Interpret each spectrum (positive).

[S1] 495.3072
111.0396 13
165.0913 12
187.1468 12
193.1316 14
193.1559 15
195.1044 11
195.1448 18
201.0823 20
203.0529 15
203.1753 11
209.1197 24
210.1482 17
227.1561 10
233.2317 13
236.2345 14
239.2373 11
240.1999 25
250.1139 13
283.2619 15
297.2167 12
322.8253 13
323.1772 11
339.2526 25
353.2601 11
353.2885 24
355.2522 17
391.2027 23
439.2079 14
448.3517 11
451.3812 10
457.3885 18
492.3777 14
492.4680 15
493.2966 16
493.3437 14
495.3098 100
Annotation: Tentative composition C24H48O8P+. A better scan would help confirm this. Retention time: 516 s.

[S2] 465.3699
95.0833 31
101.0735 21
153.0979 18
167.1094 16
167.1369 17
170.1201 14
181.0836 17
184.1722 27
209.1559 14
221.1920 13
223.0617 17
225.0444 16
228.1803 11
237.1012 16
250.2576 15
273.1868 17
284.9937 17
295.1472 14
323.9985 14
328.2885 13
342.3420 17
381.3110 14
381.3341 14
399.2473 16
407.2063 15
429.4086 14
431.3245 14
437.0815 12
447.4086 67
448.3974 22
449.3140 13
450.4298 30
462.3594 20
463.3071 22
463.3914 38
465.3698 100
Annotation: Tentative composition C30H50NaO2+. This ion alone may not settle the call. Much of the strong signal is not assigned to this ion. Retention time: 518 s.

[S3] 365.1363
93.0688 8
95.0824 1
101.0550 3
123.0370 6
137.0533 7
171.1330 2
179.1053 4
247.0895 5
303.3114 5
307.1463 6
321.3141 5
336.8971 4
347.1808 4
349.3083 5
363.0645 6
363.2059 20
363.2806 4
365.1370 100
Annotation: Tentative composition C20H22NaO5+. This ion alone may not settle the call. Retention time: 524 s.

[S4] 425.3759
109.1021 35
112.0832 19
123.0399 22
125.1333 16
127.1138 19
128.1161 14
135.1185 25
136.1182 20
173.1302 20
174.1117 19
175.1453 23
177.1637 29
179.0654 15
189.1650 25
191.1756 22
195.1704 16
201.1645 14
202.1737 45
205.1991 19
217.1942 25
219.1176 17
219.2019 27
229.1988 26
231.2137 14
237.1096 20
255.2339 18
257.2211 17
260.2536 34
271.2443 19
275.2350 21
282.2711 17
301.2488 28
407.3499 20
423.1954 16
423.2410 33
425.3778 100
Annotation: Tentative composition C30H49O+. Much of the strong signal is not assigned to this ion. Retention time: 526 s.

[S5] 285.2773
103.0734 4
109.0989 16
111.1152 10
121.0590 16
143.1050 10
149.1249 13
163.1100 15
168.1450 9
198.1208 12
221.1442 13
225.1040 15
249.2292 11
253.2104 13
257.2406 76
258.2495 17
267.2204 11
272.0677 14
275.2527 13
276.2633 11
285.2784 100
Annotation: Composition C18H37O2+; not identified further. Much of the strong signal is not assigned to this ion. Retention time: 530 s.

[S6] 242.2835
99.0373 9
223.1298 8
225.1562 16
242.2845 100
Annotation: Composition C16H36N+; not identified further. Retention time: 531 s.

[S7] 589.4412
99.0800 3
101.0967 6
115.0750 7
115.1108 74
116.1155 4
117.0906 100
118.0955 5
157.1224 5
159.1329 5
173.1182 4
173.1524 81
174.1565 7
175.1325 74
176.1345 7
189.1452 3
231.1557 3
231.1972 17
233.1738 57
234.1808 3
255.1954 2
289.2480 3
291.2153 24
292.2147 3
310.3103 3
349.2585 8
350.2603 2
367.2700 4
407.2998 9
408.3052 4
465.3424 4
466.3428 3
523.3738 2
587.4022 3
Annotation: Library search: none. Ranked ion formulas (unconfirmed): C31H61N2O8+, score 0.13. Small ions: 101.0967 C6H13O+. Retention time: 534 s.

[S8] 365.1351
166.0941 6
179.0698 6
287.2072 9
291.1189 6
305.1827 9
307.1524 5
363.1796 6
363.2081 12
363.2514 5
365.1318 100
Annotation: Tentative composition C20H22NaO5+. A better scan would help confirm this. Retention time: 535 s.

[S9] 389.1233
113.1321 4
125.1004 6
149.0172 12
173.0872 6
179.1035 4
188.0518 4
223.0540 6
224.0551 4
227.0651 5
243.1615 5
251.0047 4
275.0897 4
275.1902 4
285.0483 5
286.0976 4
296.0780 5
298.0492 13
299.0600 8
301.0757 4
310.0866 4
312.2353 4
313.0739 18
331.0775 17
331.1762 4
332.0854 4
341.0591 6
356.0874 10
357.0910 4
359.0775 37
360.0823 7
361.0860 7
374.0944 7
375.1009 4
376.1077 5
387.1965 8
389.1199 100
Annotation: Likely formula C20H20O8 ([M+H]+, ion C20H21O8+). Retention time: 538 s.

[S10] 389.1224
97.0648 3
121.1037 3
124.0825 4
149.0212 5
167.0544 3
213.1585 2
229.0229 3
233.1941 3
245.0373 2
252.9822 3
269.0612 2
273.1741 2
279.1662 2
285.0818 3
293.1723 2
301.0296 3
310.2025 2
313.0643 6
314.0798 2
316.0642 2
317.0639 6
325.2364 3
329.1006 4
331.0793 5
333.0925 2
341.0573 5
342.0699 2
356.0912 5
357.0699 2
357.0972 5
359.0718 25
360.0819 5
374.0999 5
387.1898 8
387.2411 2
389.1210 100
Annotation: Likely formula C20H20O8 ([M+H]+, ion C20H21O8+). Likely class: Flavonoids. (p = 0.85). Retention time: 540 s.
Annotated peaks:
m/z 97.0648 C6H9O+
m/z 167.0544 C5H11O6+
m/z 317.0639 C16H13O7+ (loss of C4H8O)
m/z 329.1006 C18H17O6+ (loss of C2H4O2)
m/z 331.0793 C17H15O7+ (loss of C3H6O)
m/z 357.0972 C19H17O7+ (loss of CH4O)
m/z 359.0718 C18H15O8+ (loss of C2H6)
m/z 389.1210 C20H21O8+ precursor

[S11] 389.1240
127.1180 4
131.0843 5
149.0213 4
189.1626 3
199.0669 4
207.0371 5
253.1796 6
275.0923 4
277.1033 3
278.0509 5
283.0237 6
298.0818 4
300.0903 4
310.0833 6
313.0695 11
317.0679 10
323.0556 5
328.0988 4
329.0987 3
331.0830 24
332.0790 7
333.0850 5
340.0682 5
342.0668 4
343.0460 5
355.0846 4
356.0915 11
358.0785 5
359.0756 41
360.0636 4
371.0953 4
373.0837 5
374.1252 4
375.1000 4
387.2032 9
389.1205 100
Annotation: Tentatively Artemetin, COc1ccc(-c2oc3cc(OC)c(OC)c(O)c3c(=O)c2OC)cc1OC or a related isomer (C20H20O8, [M+H]+). Retention time: 541 s.

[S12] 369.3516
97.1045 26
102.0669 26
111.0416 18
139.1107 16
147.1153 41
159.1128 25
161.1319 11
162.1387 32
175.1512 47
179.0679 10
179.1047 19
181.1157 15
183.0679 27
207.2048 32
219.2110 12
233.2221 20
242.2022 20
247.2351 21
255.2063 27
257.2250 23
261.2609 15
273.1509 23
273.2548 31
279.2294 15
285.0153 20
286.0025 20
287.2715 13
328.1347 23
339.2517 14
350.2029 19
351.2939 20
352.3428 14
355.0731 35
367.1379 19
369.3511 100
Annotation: Tentative composition C27H45+. A better scan would help confirm this. Much of the strong signal is not assigned to this ion. Retention time: 542 s.

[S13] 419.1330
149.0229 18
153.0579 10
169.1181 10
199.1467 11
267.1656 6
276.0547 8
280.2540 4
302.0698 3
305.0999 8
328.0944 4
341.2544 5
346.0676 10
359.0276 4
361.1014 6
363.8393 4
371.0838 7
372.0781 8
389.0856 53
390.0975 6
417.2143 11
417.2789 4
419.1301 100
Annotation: Likely formula C21H22O9 ([M+H]+, ion C21H23O9+). Likely class: Flavonoids. A better scan would help confirm this. (p = 0.80). Retention time: 542 s.
Annotated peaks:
m/z 149.0229 C8H5O3+
m/z 199.1467 C15H19+
m/z 305.0999 C16H17O6+
m/z 389.0856 C19H17O9+ (loss of C2H6)
m/z 419.1301 C21H23O9+ precursor

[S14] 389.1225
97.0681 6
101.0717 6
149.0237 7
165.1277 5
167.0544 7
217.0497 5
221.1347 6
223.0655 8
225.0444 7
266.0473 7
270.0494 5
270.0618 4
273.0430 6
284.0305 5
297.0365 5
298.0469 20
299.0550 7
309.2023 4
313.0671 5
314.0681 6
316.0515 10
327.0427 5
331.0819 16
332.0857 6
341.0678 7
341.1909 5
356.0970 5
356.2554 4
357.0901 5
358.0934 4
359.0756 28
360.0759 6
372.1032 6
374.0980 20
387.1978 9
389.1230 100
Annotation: Likely formula C20H20O8 ([M+H]+, ion C20H21O8+). Retention time: 543 s.

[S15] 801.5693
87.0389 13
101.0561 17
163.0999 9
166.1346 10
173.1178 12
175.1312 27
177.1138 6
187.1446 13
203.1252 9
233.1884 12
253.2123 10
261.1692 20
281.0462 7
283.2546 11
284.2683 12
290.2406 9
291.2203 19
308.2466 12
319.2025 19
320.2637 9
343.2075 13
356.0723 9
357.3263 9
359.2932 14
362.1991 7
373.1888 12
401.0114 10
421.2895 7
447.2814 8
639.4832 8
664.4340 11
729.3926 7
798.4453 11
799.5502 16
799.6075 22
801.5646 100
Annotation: Likely formula C42H82O12 ([M+Na]+, ion C42H82NaO12+). A better scan would help confirm this. (p = 0.74). Retention time: 545 s.
Annotated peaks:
m/z 173.1178 C9H17O3+
m/z 175.1312 C9H19O3+
m/z 253.2123 C14H30NaO2+
m/z 261.1692 C13H25O5+
m/z 281.0462 C7H14NaO10+
m/z 801.5646 C42H82NaO12+ precursor
Chance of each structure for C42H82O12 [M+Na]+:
35% CCCCCCCCCCCC(=O)OCCOCCOCCOCCOCCOCCOCCOCCOCCOC(=O)CCCCCCCCCCC
65% other

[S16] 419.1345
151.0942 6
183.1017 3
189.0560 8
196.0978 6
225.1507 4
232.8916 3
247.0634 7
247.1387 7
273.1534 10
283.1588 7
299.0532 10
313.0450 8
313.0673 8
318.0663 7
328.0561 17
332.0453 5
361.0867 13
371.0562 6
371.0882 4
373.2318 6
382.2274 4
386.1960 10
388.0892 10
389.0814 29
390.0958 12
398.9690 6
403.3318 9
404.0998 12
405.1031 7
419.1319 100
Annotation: Tentative composition C21H23O9+. Retention time: 551 s.

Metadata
Organism or sample type: Homo sapiens
Acquired on: maXis
Preparation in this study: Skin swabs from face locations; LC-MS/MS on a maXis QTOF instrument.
This injection: time: end of washout, week 4; material: facial skin swab; treatment: no cleanser (washout, water only)
Study: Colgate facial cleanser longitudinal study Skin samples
